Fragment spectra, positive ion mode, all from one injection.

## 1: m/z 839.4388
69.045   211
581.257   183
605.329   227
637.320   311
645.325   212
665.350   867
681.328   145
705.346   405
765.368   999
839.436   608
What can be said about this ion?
Small ions: 69.045 C3H5N2+. RT 8.4 min.

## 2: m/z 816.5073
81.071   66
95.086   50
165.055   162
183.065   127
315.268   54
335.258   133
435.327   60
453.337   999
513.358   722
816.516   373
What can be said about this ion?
Small ions: 95.086 C7H11+, 81.071 C6H9+. RT 8.4 min.

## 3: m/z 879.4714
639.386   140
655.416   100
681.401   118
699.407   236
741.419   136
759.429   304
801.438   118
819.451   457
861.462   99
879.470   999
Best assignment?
Precursor loses H2O to 861.462, C2H4O2 to 819.451, C6H12O6 to 699.407. RT 8.4 min.

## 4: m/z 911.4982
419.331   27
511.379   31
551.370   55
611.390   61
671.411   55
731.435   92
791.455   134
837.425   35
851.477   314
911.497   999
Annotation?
Precursor loses C2H4O2 to 851.477, C6H12O6 to 731.435. Peaks explained: 731.435 C39H64NaO11+, 611.390 C35H56NaO7+, 551.370 C33H52NaO5+. Ion formula probably C45H76NaO17+. Confidence 0.58. RT 8.4 min.

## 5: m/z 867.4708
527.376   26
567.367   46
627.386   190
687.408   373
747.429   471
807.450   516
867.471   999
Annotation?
Precursor loses C2H4O2 to 807.450, C6H12O6 to 687.408. Ion formula probably C43H72NaO16+. Confidence 0.58. RT 8.2 min.

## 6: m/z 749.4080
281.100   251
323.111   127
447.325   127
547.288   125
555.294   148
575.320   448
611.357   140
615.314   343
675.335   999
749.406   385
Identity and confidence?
Peaks explained: 675.335 C34H52NaO12+, 615.314 C32H48NaO10+. Ion formula probably C38H62NaO13+. Confidence 0.57. RT 8.4 min.

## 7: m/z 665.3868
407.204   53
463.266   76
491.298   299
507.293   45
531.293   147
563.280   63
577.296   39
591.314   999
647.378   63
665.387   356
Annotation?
Ion formula probably C34H58NaO11+. Confidence 0.76. RT 8.4 min.

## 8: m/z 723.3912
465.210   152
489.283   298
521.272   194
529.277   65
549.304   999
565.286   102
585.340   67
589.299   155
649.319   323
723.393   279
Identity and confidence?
Tentative formulas, best first: C36H60NaO13+ (score 0.38, explains 97%). RT 8.3 min.

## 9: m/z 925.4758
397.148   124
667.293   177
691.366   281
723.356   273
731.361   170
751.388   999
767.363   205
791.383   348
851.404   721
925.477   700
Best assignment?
Assigned ions: 851.404 C41H64NaO17+, 791.383 C39H60NaO15+, 731.361 C37H56NaO13+, 667.293 C31H48NaO14+. Ion formula probably C45H74NaO18+. Confidence 0.59. RT 8.4 min.

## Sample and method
Organism or sample type: Betula papyrifera
Instrument: Orbitrap Fusion
Material: stem
Setting: botanical garden, adult live plants
Data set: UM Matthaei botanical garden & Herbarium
